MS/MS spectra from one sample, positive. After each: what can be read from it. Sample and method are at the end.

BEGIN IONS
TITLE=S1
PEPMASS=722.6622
311.258 14 C19H35O3+
339.289 36 C21H39O3+
423.382 42 C27H51O3+
451.413 21 C29H55O3+
687.623 100
705.635 11 C45H85O5+ (loss of NH3)
722.659 26 C45H88NO5+ precursor
END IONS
Composition C45H88NO5+; not identified further. Likely class: Glycerolipids. Confidence 1.00. Elutes at 9.4 min.

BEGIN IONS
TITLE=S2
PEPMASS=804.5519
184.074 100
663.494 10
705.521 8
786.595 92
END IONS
Ion formula probably C44H80NNaO8P+. Likely class: Glycerophospholipids. Confidence 0.75. Elutes at 5.6 min.

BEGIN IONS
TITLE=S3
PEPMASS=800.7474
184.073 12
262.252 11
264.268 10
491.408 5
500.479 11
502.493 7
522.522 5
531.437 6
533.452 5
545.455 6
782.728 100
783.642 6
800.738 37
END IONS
Ion formula probably C52H98NO4+. A better scan would help confirm this. Elutes at 9.4 min.

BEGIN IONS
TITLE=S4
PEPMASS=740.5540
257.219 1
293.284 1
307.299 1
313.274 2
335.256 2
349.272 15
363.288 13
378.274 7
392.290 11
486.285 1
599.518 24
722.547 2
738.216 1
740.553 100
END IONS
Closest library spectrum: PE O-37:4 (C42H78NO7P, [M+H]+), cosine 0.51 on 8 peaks; too weak to name it. Elutes at 7.5 min.

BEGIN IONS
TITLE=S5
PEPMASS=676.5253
197.080 8 C10H13O4+
285.256 10 C21H33+
303.268 19 C21H35O+
325.273 9 C20H37O3+
339.290 100 C21H39O3+
353.302 4
377.305 65 C24H41O3+
391.318 7 C25H43O3+
641.547 89
659.557 81
END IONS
Ion formula probably C39H75KNO5+. Another ion of the same compound would help confirm this. Confidence 0.88. Elutes at 8.2 min.

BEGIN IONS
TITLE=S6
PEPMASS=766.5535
577.518 100 C37H69O4+
625.519 6 C34H74O7P+
749.529 10 C40H78O10P+ (loss of NH3)
766.543 23
END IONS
C40H81NO10P+; most likely C40H77O10P as [M+NH4]+. No structure assigned. Likely class: Glycerophospholipids. Confidence 0.87. Elutes at 5.9 min.

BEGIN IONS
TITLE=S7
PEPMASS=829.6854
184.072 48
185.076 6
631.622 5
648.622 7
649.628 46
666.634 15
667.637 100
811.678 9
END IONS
Neutral losses: C6H10O5 to 667.637, C6H12O6 to 649.628. Elutes at 7.7 min.

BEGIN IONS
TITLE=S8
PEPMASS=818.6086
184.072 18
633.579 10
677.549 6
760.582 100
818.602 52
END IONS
Ion formula probably C48H85NO7P+. Confidence 0.70. Elutes at 7.2 min.

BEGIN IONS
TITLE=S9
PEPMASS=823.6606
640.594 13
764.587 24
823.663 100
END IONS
Composition C46H93N2NaO6P+; not identified further. Elutes at 8.3 min.

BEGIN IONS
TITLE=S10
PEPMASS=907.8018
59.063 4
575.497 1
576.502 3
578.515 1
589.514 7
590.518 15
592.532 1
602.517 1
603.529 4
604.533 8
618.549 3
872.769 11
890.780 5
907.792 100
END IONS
Neutral losses: NH3 to 890.780, H2O + NH3 to 872.769. Elutes at 9.5 min.

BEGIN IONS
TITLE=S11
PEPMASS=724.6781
313.273 11 C19H37O3+
339.289 37 C21H39O3+
425.397 45 C27H53O3+
451.413 14 C29H55O3+
689.638 100
707.650 7
724.675 25 C45H90NO5+ precursor
END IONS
Composition C45H90NO5+; not identified further. Likely class: Glycerolipids. Confidence 1.00. Elutes at 9.7 min.

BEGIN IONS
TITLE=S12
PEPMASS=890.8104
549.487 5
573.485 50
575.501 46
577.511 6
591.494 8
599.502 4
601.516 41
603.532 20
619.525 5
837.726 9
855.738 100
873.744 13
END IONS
Ion formula probably C56H108NO6+. Some main peaks are unassigned, so the spectrum may be mixed. Elutes at 9.2 min.

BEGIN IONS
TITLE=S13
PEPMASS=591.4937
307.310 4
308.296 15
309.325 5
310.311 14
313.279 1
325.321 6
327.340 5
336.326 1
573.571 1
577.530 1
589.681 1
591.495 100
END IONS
Ion formula probably C35H68NaO5+. Another ion of the same compound would help confirm this. Elutes at 8.0 min.

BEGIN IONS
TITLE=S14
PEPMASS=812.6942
184.074 12
264.269 25 C18H34N+
614.619 14 C42H80NO+
632.630 51 C42H82NO2+
650.640 7
794.681 100
812.684 24
END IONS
Composition C48H94NO8+; not identified further. Likely class: Sphingolipids. Confidence 1.00. Elutes at 8.5 min.

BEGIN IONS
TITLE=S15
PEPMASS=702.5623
119.050 3 C8H7O+
313.272 3 C19H37O3+
339.285 1
371.093 1
395.313 1
403.285 2 C25H39O4+
429.301 22 C27H41O4+
431.314 29 C27H43O4+
549.488 32 C35H65O4+
579.525 2
603.538 2 C39H71O4+ (loss of C4H5NO2)
667.617 2
684.597 2
702.564 100 C43H76NO6+ precursor
END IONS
Ion formula probably C43H76NO6+. Elutes at 8.8 min.

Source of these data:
Organism: Homo sapiens
Material: cultured liver cells
Method: positive mode QTOF
Strain: HepG2
Project: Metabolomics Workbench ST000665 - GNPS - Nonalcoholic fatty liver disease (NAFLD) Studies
